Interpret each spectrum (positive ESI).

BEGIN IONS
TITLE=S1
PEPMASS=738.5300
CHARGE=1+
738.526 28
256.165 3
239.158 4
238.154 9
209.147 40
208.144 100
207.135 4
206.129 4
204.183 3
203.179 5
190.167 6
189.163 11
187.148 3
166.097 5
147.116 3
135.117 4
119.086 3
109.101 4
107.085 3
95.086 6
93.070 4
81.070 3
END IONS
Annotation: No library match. No confident formula. Low-mass fragments fit 166.097 C8H12N3O+, 95.086 C7H11+. Retention 6.7 min.

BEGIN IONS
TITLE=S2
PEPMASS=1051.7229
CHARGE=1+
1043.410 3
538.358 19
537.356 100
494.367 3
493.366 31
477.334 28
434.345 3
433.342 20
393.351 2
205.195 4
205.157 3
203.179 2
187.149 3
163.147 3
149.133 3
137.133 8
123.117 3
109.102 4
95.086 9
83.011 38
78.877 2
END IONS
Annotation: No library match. No confident formula. Low-mass fragments fit 137.133 C10H17+, 95.086 C7H11+. Retention 6.7 min.

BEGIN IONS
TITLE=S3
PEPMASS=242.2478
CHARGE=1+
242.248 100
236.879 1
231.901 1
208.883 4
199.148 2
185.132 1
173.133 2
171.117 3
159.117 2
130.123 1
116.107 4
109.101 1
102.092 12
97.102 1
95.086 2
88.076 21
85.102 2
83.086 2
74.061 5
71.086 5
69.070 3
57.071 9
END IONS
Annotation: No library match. No confident formula. Low-mass fragments fit 130.123 C7H16NO+, 116.107 C6H14NO+, 102.092 C5H12NO+, 97.102 C7H13+, 88.076 C4H10NO+, 85.102 C6H13+, 83.086 C6H11+, 74.061 C3H8NO+, 71.086 C5H11+, 69.070 C5H9+, 57.071 C4H9+. Retention 6.8 min.

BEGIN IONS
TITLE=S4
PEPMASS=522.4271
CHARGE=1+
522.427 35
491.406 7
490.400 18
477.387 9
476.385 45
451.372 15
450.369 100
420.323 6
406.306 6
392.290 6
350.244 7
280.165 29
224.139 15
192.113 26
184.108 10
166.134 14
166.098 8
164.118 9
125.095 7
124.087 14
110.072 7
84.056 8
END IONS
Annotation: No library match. No confident formula. Low-mass fragments fit 166.134 C9H16N3+, 166.098 C8H12N3O+, 164.118 C9H14N3+, 124.087 C6H10N3+, 110.072 C5H8N3+, 84.056 C3H6N3+. Retention 6.9 min.

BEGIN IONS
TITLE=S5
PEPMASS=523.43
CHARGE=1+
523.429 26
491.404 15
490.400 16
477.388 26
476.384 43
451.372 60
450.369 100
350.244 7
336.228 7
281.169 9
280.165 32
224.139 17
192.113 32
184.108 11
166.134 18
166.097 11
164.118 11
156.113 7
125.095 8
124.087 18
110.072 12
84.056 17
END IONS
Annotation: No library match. No confident formula. Low-mass fragments fit 166.134 C9H16N3+, 166.097 C8H12N3O+, 164.118 C9H14N3+, 156.113 C7H14N3O+, 124.087 C6H10N3+, 110.072 C5H8N3+, 84.056 C3H6N3+. Retention 6.9 min.

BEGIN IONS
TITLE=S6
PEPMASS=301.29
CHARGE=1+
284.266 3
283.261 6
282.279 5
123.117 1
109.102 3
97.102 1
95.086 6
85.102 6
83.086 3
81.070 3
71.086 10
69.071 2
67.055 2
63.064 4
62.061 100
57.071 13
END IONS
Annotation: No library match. No confident formula. Low-mass fragments fit 95.086 C7H11+, 85.102 C6H13+, 71.086 C5H11+, 62.061 C2H8NO+, 57.071 C4H9+. Retention 6.9 min.

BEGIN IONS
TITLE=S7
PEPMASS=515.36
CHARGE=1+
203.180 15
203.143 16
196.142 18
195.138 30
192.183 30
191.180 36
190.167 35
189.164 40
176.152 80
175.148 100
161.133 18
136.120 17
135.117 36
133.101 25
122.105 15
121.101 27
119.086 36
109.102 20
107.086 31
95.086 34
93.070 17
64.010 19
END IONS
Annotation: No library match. No confident formula. Low-mass fragments fit 161.133 C12H17+, 135.117 C10H15+, 133.101 C10H13+, 119.086 C9H11+, 109.102 C8H13+, 107.086 C8H11+, 95.086 C7H11+, 93.070 C7H9+. Retention 6.9 min.

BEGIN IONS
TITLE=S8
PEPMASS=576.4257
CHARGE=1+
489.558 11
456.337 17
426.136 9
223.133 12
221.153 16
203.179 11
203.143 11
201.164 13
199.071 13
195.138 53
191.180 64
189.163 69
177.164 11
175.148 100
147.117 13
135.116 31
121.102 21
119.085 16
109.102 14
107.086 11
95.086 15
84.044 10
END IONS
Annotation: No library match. No confident formula. Low-mass fragments fit 147.117 C11H15+, 109.102 C8H13+, 107.086 C8H11+, 95.086 C7H11+, 84.044 C4H6NO+. Retention 7.0 min.

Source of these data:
Species: Euphorbiaceae
Mass spectrometer: Q-Exactive Plus
Preparation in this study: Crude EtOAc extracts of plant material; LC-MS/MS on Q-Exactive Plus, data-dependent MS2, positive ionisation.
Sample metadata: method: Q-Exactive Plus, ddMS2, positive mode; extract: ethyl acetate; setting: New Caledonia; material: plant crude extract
Dataset: New Caledonian Euphorbiaceae part2
MassIVE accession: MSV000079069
